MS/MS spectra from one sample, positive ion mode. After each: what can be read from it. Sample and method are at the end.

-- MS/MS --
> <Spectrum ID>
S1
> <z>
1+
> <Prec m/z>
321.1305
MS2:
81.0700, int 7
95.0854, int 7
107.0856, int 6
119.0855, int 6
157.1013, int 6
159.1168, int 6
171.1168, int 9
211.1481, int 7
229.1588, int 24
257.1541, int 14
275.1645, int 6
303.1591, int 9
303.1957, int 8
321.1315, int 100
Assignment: Likely formula C15H22O6 ([M+Na]+, ion C15H22NaO6+). Estimated probability 0.97. Observed at 2.6 min.
Assigned peaks: 81.0700: C6H9+; 95.0854: C7H11+; 107.0856: C8H11+; 119.0855: C9H11+; 157.1013: C12H13+; 171.1168: C13H15+; 321.1315: C15H22NaO6+ precursor

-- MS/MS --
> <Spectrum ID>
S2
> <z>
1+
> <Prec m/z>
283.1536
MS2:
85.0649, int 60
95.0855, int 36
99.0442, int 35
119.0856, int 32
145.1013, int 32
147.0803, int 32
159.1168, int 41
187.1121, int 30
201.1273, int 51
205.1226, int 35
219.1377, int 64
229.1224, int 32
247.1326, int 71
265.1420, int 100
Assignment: The ion is C15H23O5+. Estimated probability 1.00. Observed at 2.5 min.
Assigned peaks: 85.0649: C5H9O+; 95.0855: C7H11+; 99.0442: C5H7O2+; 119.0856: C9H11+; 147.0803: C10H11O+; 187.1121: C13H15O+ (C2H8O4 lost); 201.1273: C14H17O+ (CH6O4 lost); 205.1226: C13H17O2+ (C2H6O3 lost); 219.1377: C14H19O2+ (CH2O2 + H2O lost); 229.1224: C15H17O2+ (3 H2O lost); 247.1326: C15H19O3+ (2 H2O lost)

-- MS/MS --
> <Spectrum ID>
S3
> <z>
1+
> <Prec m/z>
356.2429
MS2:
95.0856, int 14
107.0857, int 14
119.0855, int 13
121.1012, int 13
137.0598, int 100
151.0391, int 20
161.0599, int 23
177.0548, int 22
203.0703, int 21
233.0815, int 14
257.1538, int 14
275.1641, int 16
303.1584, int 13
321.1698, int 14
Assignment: Best ion formula, uncertain: C19H34NO5+. Estimated probability 0.83. Observed at 2.7 min.
Assigned peaks: 95.0856: C7H11+; 107.0857: C8H11+; 119.0855: C9H11+; 137.0598: C8H9O2+; 151.0391: C8H7O3+; 161.0599: C10H9O2+; 177.0548: C10H9O3+; 257.1538: C17H21O2+ (C2H13NO3 lost); 275.1641: C17H23O3+ (C2H11NO2 lost)

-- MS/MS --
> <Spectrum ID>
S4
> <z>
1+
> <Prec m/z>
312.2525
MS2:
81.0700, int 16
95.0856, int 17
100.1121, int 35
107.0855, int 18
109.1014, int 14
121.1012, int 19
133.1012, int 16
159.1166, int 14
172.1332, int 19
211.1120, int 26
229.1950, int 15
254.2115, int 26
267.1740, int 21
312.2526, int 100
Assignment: Best ion formula, uncertain: C18H34NO3+. Estimated probability 0.57. Observed at 2.7 min.
Ranked candidates for C18H30O3 [M+NH4]+: juvenile hormone I, CCC(=CCCC(C)=CC(=O)OC)CCC1OC1(C)CC (16%); something else (84%)
Assigned peaks: 81.0700: C6H9+; 95.0856: C7H11+; 100.1121: C6H14N+; 107.0855: C8H11+; 109.1014: C8H13+; 172.1332: C9H18NO2+; 229.1950: C17H25+ (CH9NO3 lost); 254.2115: C15H28NO2+ (C3H6O lost); 312.2526: C18H34NO3+ precursor

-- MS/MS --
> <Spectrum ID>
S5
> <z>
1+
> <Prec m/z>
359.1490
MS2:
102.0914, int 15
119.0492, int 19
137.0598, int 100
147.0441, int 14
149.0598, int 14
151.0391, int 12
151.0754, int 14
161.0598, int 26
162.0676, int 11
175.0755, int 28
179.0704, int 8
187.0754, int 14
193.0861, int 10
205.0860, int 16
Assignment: [M+H-H2O]+ of C20H24O7; a weak lead is COc1cc(C(O)C(CO)Oc2ccc(C=CCO)cc2OC)ccc1O or something close to it. Estimated probability 0.52. Observed at 2.6 min.
Ranked candidates for C20H24O7 [M+H-H2O]+: COc1cc(C(O)C(CO)Oc2ccc(C=CCO)cc2OC)ccc1O (35%); something else (65%)
Assigned peaks: 119.0492: C8H7O+; 137.0598: C8H9O2+; 147.0441: C9H7O2+; 149.0598: C9H9O2+; 151.0391: C8H7O3+; 151.0754: C9H11O2+; 161.0598: C10H9O2+; 162.0676: C10H10O2+•; 175.0755: C11H11O2+; 179.0704: C10H11O3+; 187.0754: C12H11O2+; 193.0861: C11H13O3+; 205.0860: C12H13O3+

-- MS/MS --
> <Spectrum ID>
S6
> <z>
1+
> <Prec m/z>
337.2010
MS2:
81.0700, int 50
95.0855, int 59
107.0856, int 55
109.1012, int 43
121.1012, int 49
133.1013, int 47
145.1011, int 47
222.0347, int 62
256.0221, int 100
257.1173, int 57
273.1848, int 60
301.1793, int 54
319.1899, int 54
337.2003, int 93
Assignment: Best ion formula, uncertain: C19H29O5+. Estimated probability 0.70. Observed at 2.6 min.
Assigned peaks: 81.0700: C6H9+; 95.0855: C7H11+; 107.0856: C8H11+; 109.1012: C8H13+; 257.1173: C16H17O3+ (C3H12O2 lost); 273.1848: C18H25O2+ (CH2O2 + H2O lost); 301.1793: C19H25O3+ (2 H2O lost); 319.1899: C19H27O4+ (H2O lost); 337.2003: C19H29O5+ precursor

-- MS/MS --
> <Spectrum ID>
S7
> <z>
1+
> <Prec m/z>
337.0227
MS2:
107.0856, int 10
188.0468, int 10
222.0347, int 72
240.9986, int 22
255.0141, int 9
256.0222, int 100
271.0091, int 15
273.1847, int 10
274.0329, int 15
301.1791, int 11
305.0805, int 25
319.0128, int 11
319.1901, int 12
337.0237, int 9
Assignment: Probably not a sample metabolite as such: calcium adduct ion, CaC13H13O8+. Estimated probability 0.55. Observed at 2.6 min.

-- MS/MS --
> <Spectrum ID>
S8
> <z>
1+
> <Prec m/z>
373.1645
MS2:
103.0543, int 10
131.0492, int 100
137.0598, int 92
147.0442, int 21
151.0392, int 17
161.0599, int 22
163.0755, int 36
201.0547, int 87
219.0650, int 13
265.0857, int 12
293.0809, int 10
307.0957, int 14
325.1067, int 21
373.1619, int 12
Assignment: Likely formula C21H24O6 ([M+H]+, ion C21H25O6+). Estimated probability 0.80. Observed at 2.6 min.
Assigned peaks: 103.0543: C8H7+; 131.0492: C9H7O+; 137.0598: C8H9O2+; 147.0442: C9H7O2+; 151.0392: C8H7O3+; 161.0599: C10H9O2+; 163.0755: C10H11O2+; 201.0547: C12H9O3+; 219.0650: C12H11O4+; 293.0809: C18H13O4+ (C3H12O2 lost); 307.0957: C19H15O4+ (C2H10O2 lost); 325.1067: C19H17O5+ (C2H8O lost); 373.1619: C21H25O6+ precursor

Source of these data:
Source given for the study: environmental samples
Mass spectrometer: Q Exactive
Preparation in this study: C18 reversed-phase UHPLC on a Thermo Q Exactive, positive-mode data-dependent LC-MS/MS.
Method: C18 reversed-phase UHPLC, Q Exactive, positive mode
Dataset: EMP 500 Metabolomics
